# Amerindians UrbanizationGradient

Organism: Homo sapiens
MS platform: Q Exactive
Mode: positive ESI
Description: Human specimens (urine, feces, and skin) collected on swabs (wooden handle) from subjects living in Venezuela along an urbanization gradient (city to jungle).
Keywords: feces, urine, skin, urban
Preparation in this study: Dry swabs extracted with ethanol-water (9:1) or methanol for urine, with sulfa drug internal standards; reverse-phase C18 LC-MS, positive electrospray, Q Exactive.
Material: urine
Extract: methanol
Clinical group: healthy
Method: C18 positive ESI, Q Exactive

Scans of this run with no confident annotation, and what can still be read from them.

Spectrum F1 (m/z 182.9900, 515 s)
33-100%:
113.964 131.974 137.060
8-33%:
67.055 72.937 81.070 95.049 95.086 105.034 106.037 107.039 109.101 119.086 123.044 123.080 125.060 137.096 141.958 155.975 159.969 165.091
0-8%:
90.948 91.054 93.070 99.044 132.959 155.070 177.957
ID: Reads as inorganic or metal-containing ion. A better scan would help confirm this.

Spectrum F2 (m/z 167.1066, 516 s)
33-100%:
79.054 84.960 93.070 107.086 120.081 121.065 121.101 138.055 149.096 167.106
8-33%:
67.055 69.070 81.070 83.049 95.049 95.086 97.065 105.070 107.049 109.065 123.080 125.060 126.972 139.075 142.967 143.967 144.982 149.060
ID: Mass differences fit H2O to 149.096, CH2O2 to 121.101, C2H6O to 121.065, C2H4O2 to 107.086. Formula candidates: C10H15O2+, score 0.90. If C10H15O2+: fragment formulas: 149.096 C10H13O+, 139.075 C8H11O2+, 125.060 C7H9O2+, 123.080 C8H11O+, 121.101 C9H13+, 121.065 C8H9O+, 109.065 C7H9O+, 107.086 C8H11+, 107.049 C7H7O+, 105.070 C8H9+, 97.065 C6H9O+, 95.086 C7H11+, 95.049 C6H7O+, 93.070 C7H9+, 83.049 C5H7O+, 81.070 C6H9+, 79.054 C6H7+, 69.070 C5H9+, 67.055 C5H7+.

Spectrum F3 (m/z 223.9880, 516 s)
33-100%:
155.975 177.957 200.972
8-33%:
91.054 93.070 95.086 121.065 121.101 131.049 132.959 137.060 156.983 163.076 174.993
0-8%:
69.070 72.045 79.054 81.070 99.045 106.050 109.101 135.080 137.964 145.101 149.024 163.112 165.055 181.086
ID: Reads as inorganic or metal-containing ion.

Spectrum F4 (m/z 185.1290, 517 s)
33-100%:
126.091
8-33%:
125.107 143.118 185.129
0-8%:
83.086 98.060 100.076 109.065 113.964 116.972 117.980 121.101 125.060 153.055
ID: [M+H]+ of C9H16N2O2; a weak lead is N-[3-(2-oxopyrrolidin-1-yl)propyl]acetamide, CC(=O)NCCCN1CCCC1=O or something close to it.
Fragment ions: m/z 83.086 C6H11+ (C3H6N2O2 lost); m/z 98.060 C5H8NO+ (C4H9NO lost); m/z 100.076 C5H10NO+ (C4H7NO lost); m/z 125.107 C7H13N2+ (C2H4O2 lost); m/z 126.091 C7H12NO+ (C2H5NO lost); m/z 143.118 C7H15N2O+ (C2H2O lost); m/z 185.129 C9H17N2O2+ (precursor)
Chance of each structure for C9H16N2O2 [M+H]+: N-[3-(2-oxopyrrolidin-1-yl)propyl]acetamide, CC(=O)NCCCN1CCCC1=O (45%); other (55%)

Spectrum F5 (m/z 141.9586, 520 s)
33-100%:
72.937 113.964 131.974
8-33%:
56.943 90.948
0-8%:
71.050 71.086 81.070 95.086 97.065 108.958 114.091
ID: Reads as inorganic or metal-containing ion.

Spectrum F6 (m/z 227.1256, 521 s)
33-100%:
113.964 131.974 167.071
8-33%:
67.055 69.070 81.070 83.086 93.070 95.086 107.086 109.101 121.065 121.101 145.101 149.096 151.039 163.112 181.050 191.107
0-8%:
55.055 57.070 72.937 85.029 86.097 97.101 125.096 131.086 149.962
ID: Ion formula C12H19O4+; adduct and structure open. Some main peaks are unassigned, so the spectrum may be mixed.

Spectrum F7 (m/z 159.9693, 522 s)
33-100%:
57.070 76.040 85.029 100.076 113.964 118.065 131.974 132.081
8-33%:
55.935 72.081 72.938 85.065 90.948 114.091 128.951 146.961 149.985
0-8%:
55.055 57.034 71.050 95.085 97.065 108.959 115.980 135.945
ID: Probably not a sample metabolite as such: iron adduct ion, FeC3H6NO3+.

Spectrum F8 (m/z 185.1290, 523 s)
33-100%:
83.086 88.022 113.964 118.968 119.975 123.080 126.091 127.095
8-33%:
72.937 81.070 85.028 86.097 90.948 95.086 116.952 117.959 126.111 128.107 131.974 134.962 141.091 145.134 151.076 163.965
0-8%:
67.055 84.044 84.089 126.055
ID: Ion formula probably C9H17N2O2+. A better scan would help confirm this. Some main peaks are unassigned, so the spectrum may be mixed.
